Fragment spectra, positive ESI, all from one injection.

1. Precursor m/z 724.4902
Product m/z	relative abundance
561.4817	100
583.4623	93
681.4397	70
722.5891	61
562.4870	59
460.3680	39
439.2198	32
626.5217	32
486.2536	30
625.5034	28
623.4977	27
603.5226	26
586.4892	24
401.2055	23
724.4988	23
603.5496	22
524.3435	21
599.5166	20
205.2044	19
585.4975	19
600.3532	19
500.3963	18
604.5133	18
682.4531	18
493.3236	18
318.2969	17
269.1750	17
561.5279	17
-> Best ion formula, uncertain: C38H72NNaO8P+. This scan alone may not settle the call. RT = 12.1 min

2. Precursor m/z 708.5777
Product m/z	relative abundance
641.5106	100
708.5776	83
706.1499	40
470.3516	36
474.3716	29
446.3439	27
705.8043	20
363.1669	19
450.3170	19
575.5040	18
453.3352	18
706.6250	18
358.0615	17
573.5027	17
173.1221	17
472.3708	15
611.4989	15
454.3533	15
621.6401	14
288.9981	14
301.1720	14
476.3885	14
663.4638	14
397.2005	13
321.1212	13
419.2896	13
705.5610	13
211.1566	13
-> Best ion formula, uncertain: C42H78NO7+. RT = 11.6 min

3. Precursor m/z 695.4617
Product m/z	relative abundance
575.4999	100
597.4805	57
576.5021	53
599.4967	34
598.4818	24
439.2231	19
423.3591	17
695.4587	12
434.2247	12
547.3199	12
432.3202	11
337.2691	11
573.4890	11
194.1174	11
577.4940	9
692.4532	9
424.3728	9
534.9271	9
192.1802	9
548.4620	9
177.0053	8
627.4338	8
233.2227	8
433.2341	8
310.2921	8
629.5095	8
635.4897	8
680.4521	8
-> Probably PA 34:2, C37H69O8P, as [M+Na]+. RT = 12.1 min

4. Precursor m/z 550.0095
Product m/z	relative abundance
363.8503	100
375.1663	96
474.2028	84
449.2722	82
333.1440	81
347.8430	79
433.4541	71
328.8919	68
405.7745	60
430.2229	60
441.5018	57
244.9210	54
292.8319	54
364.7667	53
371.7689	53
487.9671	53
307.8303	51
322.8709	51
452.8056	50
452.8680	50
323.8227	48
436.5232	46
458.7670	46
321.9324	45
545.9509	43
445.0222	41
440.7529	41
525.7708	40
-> Reads as inorganic or metal-containing ion. Confidence 0.65. RT = 12.4 min

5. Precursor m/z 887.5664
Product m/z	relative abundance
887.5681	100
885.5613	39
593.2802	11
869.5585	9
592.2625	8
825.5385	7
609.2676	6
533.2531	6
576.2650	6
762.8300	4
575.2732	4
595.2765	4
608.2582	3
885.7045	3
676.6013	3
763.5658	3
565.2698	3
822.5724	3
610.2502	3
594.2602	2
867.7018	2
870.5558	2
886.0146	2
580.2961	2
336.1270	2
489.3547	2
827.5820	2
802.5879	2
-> Best ion formula, uncertain: C55H75N4O6+. RT = 11.8 min

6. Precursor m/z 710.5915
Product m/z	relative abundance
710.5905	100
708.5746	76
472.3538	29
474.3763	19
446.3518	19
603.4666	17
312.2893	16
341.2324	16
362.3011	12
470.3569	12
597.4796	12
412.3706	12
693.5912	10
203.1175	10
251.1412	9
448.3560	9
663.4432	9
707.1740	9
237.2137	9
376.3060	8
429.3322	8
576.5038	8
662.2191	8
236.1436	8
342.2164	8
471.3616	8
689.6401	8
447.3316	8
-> Best ion formula, uncertain: C42H80NO7+. RT = 11.6 min

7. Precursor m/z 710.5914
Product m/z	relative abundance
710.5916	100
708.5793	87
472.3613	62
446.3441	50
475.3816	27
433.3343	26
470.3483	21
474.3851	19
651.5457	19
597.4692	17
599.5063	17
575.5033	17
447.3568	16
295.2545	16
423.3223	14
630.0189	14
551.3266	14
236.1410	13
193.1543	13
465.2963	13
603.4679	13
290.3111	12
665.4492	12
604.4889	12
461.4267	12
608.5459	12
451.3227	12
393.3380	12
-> Best ion formula, uncertain: C42H80NO7+. RT = 11.8 min

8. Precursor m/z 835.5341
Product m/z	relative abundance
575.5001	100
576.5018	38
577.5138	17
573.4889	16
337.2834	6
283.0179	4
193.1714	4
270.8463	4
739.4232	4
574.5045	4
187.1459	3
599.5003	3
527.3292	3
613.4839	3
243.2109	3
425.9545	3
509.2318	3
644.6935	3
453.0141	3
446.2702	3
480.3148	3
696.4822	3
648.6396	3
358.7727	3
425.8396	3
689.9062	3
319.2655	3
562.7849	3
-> Probably PI 34:2, C43H79O13P, as [M+H]+. Confidence 0.74. RT = 12.2 min.
Peak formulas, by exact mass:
- 575.5001 = C37H67O4+
- 573.4889 = C37H65O4+

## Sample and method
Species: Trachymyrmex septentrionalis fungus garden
Instrument: maXis
Study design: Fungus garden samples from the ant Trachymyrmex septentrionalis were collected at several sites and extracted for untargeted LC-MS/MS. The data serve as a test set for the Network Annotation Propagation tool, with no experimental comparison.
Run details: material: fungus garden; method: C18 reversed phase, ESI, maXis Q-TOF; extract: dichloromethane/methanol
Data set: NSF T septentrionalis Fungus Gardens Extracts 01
